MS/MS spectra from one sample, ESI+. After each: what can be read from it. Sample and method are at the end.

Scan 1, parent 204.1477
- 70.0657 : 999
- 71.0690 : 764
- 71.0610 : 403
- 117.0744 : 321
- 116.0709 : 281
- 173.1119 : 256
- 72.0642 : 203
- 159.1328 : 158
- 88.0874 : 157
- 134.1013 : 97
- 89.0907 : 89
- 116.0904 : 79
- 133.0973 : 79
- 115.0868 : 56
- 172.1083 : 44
Small ions: 133.0973 C5H13N2O2+, 88.0874 C3H10N3+, 71.0610 C3H7N2+, 70.0657 C4H8N+. No confident formula. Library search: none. The spectrum may be mixed. Retention time: 171 s. Energy setting: 57.

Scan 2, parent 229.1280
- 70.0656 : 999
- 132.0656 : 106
Small ions: 132.0656 C5H10NO3+, 70.0656 C4H8N+. No confident formula. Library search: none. The spectrum may be mixed. Retention time: 169 s. Energy setting: 57.

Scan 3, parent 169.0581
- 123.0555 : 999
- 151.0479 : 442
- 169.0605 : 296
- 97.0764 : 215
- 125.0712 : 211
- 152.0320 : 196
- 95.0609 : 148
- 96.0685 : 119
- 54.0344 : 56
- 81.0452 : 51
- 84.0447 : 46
Likely formula C5H10N2O3 ([M+Na]+, ion C5H10N2NaO3+). Retention time: 168 s. Energy setting: 57.

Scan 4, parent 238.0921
- 193.1337 : 999
- 238.0927 : 577 <precursor>
- 202.0712 : 470 <C8H12NO5+>
- 84.0812 : 411 <C5H10N+>
- 220.0816 : 295 <C8H14NO6+>
- 127.0629 : 209
- 121.0764 : 200
- 108.0685 : 189
- 86.0605 : 172 <C4H8NO+>
- 109.0763 : 168
- 97.0287 : 160 <C5H5O2+>
- 56.0501 : 105 <C3H6N+>
- 81.0577 : 102
- 130.0863 : 98 <C6H12NO2+>
- 158.0812 : 98 <C7H12NO3+>
- 94.0656 : 90 <C6H8N+>
- 112.0396 : 64 <C5H6NO2+>
- 80.0498 : 60 <C5H6N+>
- 74.0605 : 52 <C3H8NO+>
- 135.0918 : 50
- 86.0968 : 49 <C5H12N+>
- 98.0604 : 48 <C5H8NO+>
- 125.0471 : 47
- 82.0655 : 46 <C5H8N+>
- 175.1227 : 44
- 67.0547 : 44 <C5H7+>
- 58.0657 : 44 <C3H8N+>
Best ion formula, uncertain: C8H16NO7+. The call may need more than this one scan. The spectrum may be mixed. Retention time: 169 s. Energy setting: 57.

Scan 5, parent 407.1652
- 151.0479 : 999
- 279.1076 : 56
No confident formula. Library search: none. Retention time: 163 s. Energy setting: 57.

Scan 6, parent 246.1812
- 246.1814 : 999 <precursor>
- 100.0761 : 458 <C5H10NO+>
- 58.0657 : 332 <C3H8N+>
- 117.1025 : 290 <C5H13N2O+>
- 84.0813 : 76 <C5H10N+>
- 86.0604 : 61 <C4H8NO+>
- 59.0735 : 60
- 60.0814 : 47 <C3H10N+>
- 118.0867 : 38 <C5H12NO2+>
- 189.0874 : 26
- 82.0654 : 25 <C5H8N+>
- 171.0767 : 25
- 85.0525 : 21
- 143.0815 : 18 <C6H11N2O2+>
Tentatively C[N+](C)(C)CC(=O)NCCCCC(N)C(=O)O (C11H24N3O3, [M]+). Class: Carboxylic acids and derivatives. Retention time: 175 s. Energy setting: 57.
Chance of each structure for C11H24N3O3 [M]+: C[N+](C)(C)CC(=O)NCCCCC(N)C(=O)O (61%); C[N+](C)(C)CC(=O)NC(CCCCN)C(=O)O (in silico) (5%); other (34%)

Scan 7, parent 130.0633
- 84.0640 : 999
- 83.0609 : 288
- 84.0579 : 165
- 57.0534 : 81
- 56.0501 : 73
Small ions: 83.0609 C4H7N2+, 56.0501 C3H6N+. No confident formula. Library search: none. The spectrum may be mixed. Retention time: 163 s. Energy setting: 57.

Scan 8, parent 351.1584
- 85.0288 : 999 <C4H5O2+>
- 351.1584 : 818 <precursor>
- 171.0653 : 108 <C8H11O4+>
- 60.0813 : 60 <C3H10N+>
- 144.1016 : 43 <C7H14NO2+>
Best ion formula, uncertain: C14H27N2O6S+. Retention time: 173 s. Energy setting: 57.
Chance of each structure for C14H26N2O6S [M+H]+: CC(CC(=O)OC(CC(=O)[O-])C[N+](C)(C)C)SCC(N)C(=O)O (in silico) (12%); other (88%)

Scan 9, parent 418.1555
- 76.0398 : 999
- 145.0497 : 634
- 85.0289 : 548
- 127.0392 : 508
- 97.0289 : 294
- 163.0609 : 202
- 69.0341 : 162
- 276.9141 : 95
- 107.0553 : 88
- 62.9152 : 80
Small ions: 163.0609 C6H11O5+, 145.0497 C6H9O4+, 127.0392 C6H7O3+, 97.0289 C5H5O2+, 85.0289 C4H5O2+, 76.0398 C2H6NO2+, 69.0341 C4H5O+. No confident formula. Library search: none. Retention time: 166 s. Energy setting: 57.

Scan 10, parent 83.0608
- 83.0609 : 999 <precursor>
- 56.0501 : 528 <C3H6N+>
Likely formula C4H6N2 ([M+H]+, ion C4H7N2+). Retention time: 162 s. Energy setting: 57.
Chance of each structure for C4H6N2 [M+H]+: Fomepizole, Cc1cn[nH]c1 (23%); 4-methylimidazole, Cc1cnc[nH]1 (6%); 1-Methylimidazole, Cn1ccnc1 (5%); 2-Methylimidazole, Cc1ncc[nH]1 (4%); other (62%)

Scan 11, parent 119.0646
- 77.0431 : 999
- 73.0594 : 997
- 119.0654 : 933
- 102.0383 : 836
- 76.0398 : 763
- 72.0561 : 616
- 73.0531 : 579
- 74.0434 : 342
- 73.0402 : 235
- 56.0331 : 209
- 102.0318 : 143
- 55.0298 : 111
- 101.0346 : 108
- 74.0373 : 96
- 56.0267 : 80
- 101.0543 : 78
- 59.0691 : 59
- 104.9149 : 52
The ion is C3H8N3O2+. What was isolated is the M+1 isotope of that ion. Retention time: 161 s. Energy setting: 57.

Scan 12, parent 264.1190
- 132.0768 : 999 <C4H10N3O2+>
- 264.1190 : 954 <precursor>
- 90.0553 : 349 <C3H8NO2+>
Tentatively Creatine riboside, CN(CC(=O)O)C(N)=NC1OC(CO)C(O)C1O (C9H17N3O6, [M+H]+). Class: Carboxylic acids and derivatives. Retention time: 166 s. Energy setting: 57.
Chance of each structure for C9H17N3O6 [M+H]+: Creatine riboside, CN(CC(=O)O)C(N)=NC1OC(CO)C(O)C1O (50%); CN(CC(=O)OC1OCC(O)C(O)C1O)C(=N)N (in silico) (3%); other (47%)

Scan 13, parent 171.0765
- 171.0764 : 999 <precursor>
- 96.0686 : 542
- 125.0711 : 384 <C6H9N2O+>
- 95.0608 : 237 <C5H7N2+>
- 97.0764 : 90 <C5H9N2+>
- 81.0451 : 41 <C4H5N2+>
- 68.0501 : 40 <C4H6N+>
Tentatively 1-methyl-5-imidazolelactic acid, Cn1cncc1CC(O)C(=O)O (C7H10N2O3, [M+H]+). Class: Azoles. Retention time: 163 s. Energy setting: 57.
Chance of each structure for C7H10N2O3 [M+H]+: 1-methyl-5-imidazolelactic acid, Cn1cncc1CC(O)C(=O)O (64%); 2-hydroxy-3-(1-methylimidazol-4-yl)propanoic acid, Cn1cnc(CC(O)C(=O)O)c1 (7%); other (29%)

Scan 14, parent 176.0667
- 176.0666 : 999 <precursor>
- 88.0397 : 824 <C3H6NO2+>
- 70.0656 : 354 <C4H8N+>
- 134.0449 : 288 <C4H8NO4+>
- 74.0242 : 266 <C2H4NO2+>
- 159.0764 : 227
- 60.0562 : 171
- 131.0454 : 158 <C4H7N2O3+>
- 113.0711 : 151
- 112.0508 : 135 <C4H6N3O+>
- 116.0344 : 124 <C4H6NO3+>
- 158.0561 : 106 <C5H8N3O3+>
- 130.0612 : 93 <C4H8N3O2+>
- 86.0717 : 86 <C3H8N3+>
- 116.0456 : 77 <C3H6N3O2+>
- 130.0976 : 56
- 98.0352 : 55 <C3H4N3O+>
- 71.0496 : 46 <C4H7O+>
- 70.0292 : 41 <C3H4NO+>
- 116.0709 : 38
Tentatively Guanidinosuccinate, N=C(N)NC(CC(=O)O)C(=O)O (C5H9N3O4, [M+H]+). Class: Carboxylic acids and derivatives. Retention time: 170 s. Energy setting: 57.
Chance of each structure for C5H9N3O4 [M+H]+: Guanidinosuccinate, N=C(N)NC(CC(=O)O)C(=O)O (68%); other (32%)

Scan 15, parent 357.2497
- 357.2496 : 999 <precursor>
- 70.0656 : 534 <C4H8N+>
- 84.0812 : 377 <C5H10N+>
- 124.0759 : 90 <C7H10NO+>
- 72.0813 : 71 <C4H10N+>
- 96.0811 : 66 <C6H10N+>
- 142.0865 : 62 <C7H12NO2+>
- 229.1550 : 55 <C11H21N2O3+>
- 58.0657 : 45 <C3H8N+>
- 56.0499 : 39 <C3H6N+>
- 207.1130 : 25
- 168.0895 : 22
Likely formula C17H32N4O4 ([M+H]+, ion C17H33N4O4+). The call may need more than this one scan. Retention time: 173 s. Energy setting: 57.

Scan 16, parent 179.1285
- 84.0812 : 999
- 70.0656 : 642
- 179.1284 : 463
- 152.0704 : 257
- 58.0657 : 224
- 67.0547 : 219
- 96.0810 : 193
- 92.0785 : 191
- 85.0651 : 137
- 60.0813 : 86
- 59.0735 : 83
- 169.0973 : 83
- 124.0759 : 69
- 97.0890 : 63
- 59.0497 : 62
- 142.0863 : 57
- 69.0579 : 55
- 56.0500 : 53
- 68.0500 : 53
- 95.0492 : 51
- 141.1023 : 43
Reads as multiply charged ion. This ion alone may not settle the call. Retention time: 173 s. Energy setting: 57.

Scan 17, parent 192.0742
- 192.0739 : 999 <precursor>
- 147.0527 : 185 <C6H8N2NaO+>
- 85.0843 : 89
- 103.9012 : 46
- 59.0493 : 44 <C3H7O+>
- 133.0924 : 37
Best ion formula, uncertain: C7H11N3NaO2+. Retention time: 175 s. Energy setting: 57.
Chance of each structure for C7H11N3O2 [M+Na]+: 1-Methyl-L-histidine, Cn1cnc(CC(N)C(=O)O)c1 (24%); other (76%)

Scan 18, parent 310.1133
- 274.0912 : 999
- 121.0287 : 478 <C7H5O2+>
- 101.0601 : 406 <C5H9O2+>
- 197.0446 : 318 <C9H9O5+>
- 68.0500 : 301 <C4H6N+>
- 292.1021 : 296
- 112.0396 : 259 <C5H6NO2+>
- 167.0339 : 254 <C8H7O4+>
- 84.0446 : 224 <C4H6NO+>
- 232.0819 : 188 <C9H14NO6+>
- 60.0449 : 147 <C2H6NO+>
- 138.0553 : 145 <C7H8NO2+>
- 81.0342 : 144 <C5H5O+>
- 130.0504 : 143 <C5H8NO3+>
- 172.0602 : 135 <C7H10NO4+>
- 79.0548 : 133 <C6H7+>
- 80.0497 : 132 <C5H6N+>
- 55.0184 : 127 <C3H3O+>
- 310.1145 : 124 <precursor>
- 84.0814 : 122 <C5H10N+>
- 150.0542 : 113
- 136.0394 : 112 <C7H6NO2+>
- 179.0334 : 111 <C9H7O4+>
- 196.0591 : 102
- 96.8766 : 101
- 65.0392 : 98 <C5H5+>
The ion is C11H20NO9+. Class: Organooxygen compounds. Retention time: 172 s. Energy setting: 57.

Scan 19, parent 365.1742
- 365.1735 : 999 <precursor>
- 85.0289 : 889 <C4H5O2+>
- 185.0811 : 163 <C9H13O4+>
- 58.9954 : 84 <C2H3S+>
- 83.0495 : 53 <C5H7O+>
- 55.0547 : 52 <C4H7+>
- 60.0813 : 45 <C3H10N+>
- 144.1022 : 44 <C7H14NO2+>
- 130.0858 : 36 <C6H12NO2+>
Likely formula C15H28N2O6S ([M+H]+, ion C15H29N2O6S+). The spectrum may be mixed. Retention time: 172 s. Energy setting: 57.
Chance of each structure for C15H28N2O6S [M+H]+: CC(SCC(N)C(=O)O)C(C)C(=O)OC(CC(=O)[O-])C[N+](C)(C)C (in silico) (12%); other (88%)

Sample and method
MS platform: Thermo Q Exactive HF hybrid Orbitrap
Medium: Brain Heart Infusion
Material: bacterial growth medium
Run type: medium control
Run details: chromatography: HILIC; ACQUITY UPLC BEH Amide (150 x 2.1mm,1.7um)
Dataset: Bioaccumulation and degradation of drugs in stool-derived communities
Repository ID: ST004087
